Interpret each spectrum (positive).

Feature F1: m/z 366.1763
75.0269 / 174; 84.0813 / 279 C5H10N+; 86.0969 / 565 C5H12N+; 101.0237 / 638 C4H5O3+; 103.0393 / 400 C4H7O3+; 104.1073 / 6040 C5H14NO+; 129.1023 / 174; 132.1019 / 1292 C6H14NO2+; 149.0267 / 141; 166.0531 / 1350; 173.1284 / 601; 175.0600 / 304 C7H11O5+ (C8H17NO4 lost); 203.0546 / 398 C8H11O6+ (C7H17NO3 lost); 366.1756 / 10000 C15H28NO9+ precursor
Assignment: Best ion formula, uncertain: C15H28NO9+. This scan alone may not settle the call. Confidence 0.65. RT = 1.1 min

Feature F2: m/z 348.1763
84.0449 / 764 C4H6NO+; 84.0813 / 279; 86.0969 / 5693 C5H12N+; 87.0558 / 809 C3H7N2O+; 101.0713 / 1433 C4H9N2O+; 102.0553 / 396; 105.0661 / 274; 128.1071 / 775 C7H14NO+; 129.1023 / 219; 130.0499 / 684 C5H8NO3+; 142.1226 / 474 C8H16NO+; 143.1179 / 649 C7H15N2O+; 148.0603 / 1827 C5H10NO4+; 173.1284 / 10000 C8H17N2O2+ (C6H9NO5 lost); 183.1127 / 229; 187.1440 / 8765 C9H19N2O2+ (C5H7NO5 lost); 201.1234 / 1700 C9H17N2O3+ (C5H9NO4 lost); 215.1389 / 1803 C10H19N2O3+ (C4H7NO4 lost); 217.0818 / 387; 229.1180 / 242; 235.0922 / 546 C8H15N2O6+ (C6H11NO lost); 247.1289 / 278
Assignment: Ion C14H26N3O7+, likely [M+H]+ of C14H25N3O7; structure open. Likely class: Polypeptides. Confidence 0.97. RT = 1.2 min.
Ranked candidates for C14H25N3O7 [M+H]+: Leu-Ser-Glu, CC(C)CC(N)C(=O)NC(CO)C(=O)NC(CCC(=O)O)C(=O)O (0.17); not listed (0.83)

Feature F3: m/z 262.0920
84.0813 / 212; 98.0604 / 5439 C5H8NO+ (C5H8O6 lost); 101.0237 / 1830 C4H5O3+ (C6H11NO4 lost); 116.0708 / 3174 C5H10NO2+ (C5H6O5 lost); 120.0811 / 209; 138.0549 / 1327 C7H8NO2+ (C3H8O5 lost); 144.0655 / 10000 C6H10NO3+ (C4H6O4 lost); 152.0705 / 553 C8H10NO2+ (C2H6O5 lost); 162.0760 / 1166 C6H12NO4+ (C4H4O3 lost); 180.0654 / 2365 C9H10NO3+ (CH6O4 lost); 198.0760 / 1181 C9H12NO4+ (CH2O2 + H2O lost); 216.0865 / 1235 C9H14NO5+ (CH2O2 lost); 244.0813 / 752 C10H14NO6+ (H2O lost); 262.0906 / 236 C10H16NO7+ precursor
Assignment: [M+H]+ of C10H15NO7, probably 2-(3-carboxypropanoylamino)hexanedioic acid, O=C(O)CCCC(NC(=O)CCC(=O)O)C(=O)O. Likely class: Carboxylic acids and derivatives. Confidence 0.74. RT = 1.2 min.
Ranked candidates for C10H15NO7 [M+H]+: 2-(3-carboxypropanoylamino)hexanedioic acid, O=C(O)CCCC(NC(=O)CCC(=O)O)C(=O)O (0.74); not listed (0.26)

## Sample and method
Source given for the study: environmental samples
Instrument: Q Exactive
Material: seawater dissolved organic matter
Setting: sea foam
Extract: PPL solid-phase extraction
Title: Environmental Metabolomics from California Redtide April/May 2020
